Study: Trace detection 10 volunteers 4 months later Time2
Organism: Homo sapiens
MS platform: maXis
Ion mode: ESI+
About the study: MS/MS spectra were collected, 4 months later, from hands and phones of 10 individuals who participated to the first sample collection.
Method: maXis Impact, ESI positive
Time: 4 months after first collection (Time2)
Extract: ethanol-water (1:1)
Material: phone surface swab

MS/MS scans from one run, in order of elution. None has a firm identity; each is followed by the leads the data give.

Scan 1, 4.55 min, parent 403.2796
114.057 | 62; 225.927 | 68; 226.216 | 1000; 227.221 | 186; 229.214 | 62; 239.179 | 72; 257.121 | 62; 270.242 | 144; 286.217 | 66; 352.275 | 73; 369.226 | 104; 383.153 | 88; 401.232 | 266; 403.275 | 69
[M+H]+ of C20H38N2O6; a weak lead is CCCCCCCCCCCC(=O)NCCN(CCOCC(=O)O)CC(=O)O or something close to it.
Chance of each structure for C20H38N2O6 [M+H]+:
CCCCCCCCCCCC(=O)NCCN(CCOCC(=O)O)CC(=O)O, p=51%
CCCCCCCCCCCC(=O)NCCN(C(C)O)C(C)(C(=O)O)C(=O)O, p=4%
none of these, p=45%

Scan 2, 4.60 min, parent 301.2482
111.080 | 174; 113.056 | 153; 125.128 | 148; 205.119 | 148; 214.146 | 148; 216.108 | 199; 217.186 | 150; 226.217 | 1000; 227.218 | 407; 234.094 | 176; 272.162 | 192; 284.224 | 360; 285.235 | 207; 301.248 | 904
Best ion formula, uncertain: C16H33N2O3+. This scan alone may not settle the call. Much of the strong signal is not assigned to this ion.

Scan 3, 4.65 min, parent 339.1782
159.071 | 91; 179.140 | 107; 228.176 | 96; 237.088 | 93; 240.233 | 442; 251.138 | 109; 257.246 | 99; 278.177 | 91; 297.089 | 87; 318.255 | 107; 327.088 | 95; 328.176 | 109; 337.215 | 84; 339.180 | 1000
Best ion formula, uncertain: C16H28NaO6+. Another ion of the same compound would help confirm this.

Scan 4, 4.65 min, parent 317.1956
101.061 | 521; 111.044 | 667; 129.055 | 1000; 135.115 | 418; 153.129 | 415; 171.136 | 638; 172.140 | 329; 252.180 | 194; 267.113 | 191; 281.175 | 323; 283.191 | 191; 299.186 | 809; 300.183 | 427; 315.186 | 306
Best ion formula, uncertain: C16H29O6+.

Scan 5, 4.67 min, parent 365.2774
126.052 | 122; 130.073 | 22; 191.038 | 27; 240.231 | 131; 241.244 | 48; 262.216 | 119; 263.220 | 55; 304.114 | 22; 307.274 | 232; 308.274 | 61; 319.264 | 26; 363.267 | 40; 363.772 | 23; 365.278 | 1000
[M+Na]+ of C19H38N2O3; a weak lead is Lauramidopropyl betaine, CCCCCCCCCCCC(=O)NCCC[N+](C)(C)CC(=O)[O-] or something close to it.
Chance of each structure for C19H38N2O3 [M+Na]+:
Lauramidopropyl betaine, CCCCCCCCCCCC(=O)NCCC[N+](C)(C)CC(=O)[O-], p=62%
none of these, p=38%

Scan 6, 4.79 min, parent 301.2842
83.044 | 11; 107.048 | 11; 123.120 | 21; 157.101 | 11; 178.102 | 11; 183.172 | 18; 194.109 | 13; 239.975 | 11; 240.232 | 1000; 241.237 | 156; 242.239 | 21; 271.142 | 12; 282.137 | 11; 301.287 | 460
[M+H]+ of C17H36N2O2; a weak lead is lauramidopropyl dimethylamine oxide, CCCCCCCCCCCC(=O)NCCC[N+](C)(C)[O-] or something close to it.
Chance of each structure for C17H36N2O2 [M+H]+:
lauramidopropyl dimethylamine oxide, CCCCCCCCCCCC(=O)NCCC[N+](C)(C)[O-], p=60%
none of these, p=40%

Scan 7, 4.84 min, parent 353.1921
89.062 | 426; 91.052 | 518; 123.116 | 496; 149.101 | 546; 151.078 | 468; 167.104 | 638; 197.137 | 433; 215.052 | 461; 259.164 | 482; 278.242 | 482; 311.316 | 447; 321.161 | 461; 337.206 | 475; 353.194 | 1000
Best ion formula, uncertain: C17H30NaO6+. Another ion of the same compound would help confirm this.

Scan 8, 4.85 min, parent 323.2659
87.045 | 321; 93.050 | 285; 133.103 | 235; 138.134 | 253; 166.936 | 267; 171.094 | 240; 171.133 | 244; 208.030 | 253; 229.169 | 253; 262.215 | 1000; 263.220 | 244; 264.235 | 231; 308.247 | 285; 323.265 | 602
Composition C17H36N2NaO2+; not identified further. Another ion of the same compound would help confirm this.

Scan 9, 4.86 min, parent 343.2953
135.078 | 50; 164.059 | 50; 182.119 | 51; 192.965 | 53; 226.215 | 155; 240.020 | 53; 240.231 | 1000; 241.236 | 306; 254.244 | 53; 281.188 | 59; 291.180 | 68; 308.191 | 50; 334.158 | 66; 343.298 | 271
Best ion formula, uncertain: C19H39N2O3+. Class: Carboxylic acids and derivatives.

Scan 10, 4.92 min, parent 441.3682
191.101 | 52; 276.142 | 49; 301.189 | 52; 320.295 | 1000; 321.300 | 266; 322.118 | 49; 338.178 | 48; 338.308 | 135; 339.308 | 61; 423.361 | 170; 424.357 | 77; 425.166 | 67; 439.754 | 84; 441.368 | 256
Likely CCCCCCC(O)CC=CCCCCCCCC(=O)NCCC[N+](C)(C)CC(=O)[O-] or a close isomer (C25H48N2O4, [M+H]+).
Chance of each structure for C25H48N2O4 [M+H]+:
CCCCCCC(O)CC=CCCCCCCCC(=O)NCCC[N+](C)(C)CC(=O)[O-], p=73%
none of these, p=27%

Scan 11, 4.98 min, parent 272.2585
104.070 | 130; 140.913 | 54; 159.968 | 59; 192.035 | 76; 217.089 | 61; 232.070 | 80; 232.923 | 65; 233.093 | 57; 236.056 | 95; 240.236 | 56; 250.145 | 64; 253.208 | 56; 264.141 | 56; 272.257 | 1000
Best ion formula, uncertain: C16H34NO2+.

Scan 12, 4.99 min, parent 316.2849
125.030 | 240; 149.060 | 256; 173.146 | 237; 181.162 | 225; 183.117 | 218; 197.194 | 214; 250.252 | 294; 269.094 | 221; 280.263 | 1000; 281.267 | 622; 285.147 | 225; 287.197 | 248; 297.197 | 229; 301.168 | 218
Best ion formula, uncertain: C18H38NO3+. Much of the strong signal is not assigned to this ion.

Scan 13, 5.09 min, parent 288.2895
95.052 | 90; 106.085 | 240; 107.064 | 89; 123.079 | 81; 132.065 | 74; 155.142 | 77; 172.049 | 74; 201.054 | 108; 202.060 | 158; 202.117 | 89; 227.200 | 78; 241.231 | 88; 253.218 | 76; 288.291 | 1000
Best ion formula, uncertain: C17H38NO2+.

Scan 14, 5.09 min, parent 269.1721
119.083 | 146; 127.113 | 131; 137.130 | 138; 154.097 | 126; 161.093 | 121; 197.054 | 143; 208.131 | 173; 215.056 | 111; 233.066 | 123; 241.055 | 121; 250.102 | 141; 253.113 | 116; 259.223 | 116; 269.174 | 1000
Composition C13H26NaO4+; not identified further. Another ion of the same compound would help confirm this.

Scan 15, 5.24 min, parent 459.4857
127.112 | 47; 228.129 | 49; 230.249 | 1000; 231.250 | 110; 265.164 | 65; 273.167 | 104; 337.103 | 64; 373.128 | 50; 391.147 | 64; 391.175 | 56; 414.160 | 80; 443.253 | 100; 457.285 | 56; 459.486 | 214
Best ion formula, uncertain: C28H63N2O2+. This scan alone may not settle the call.
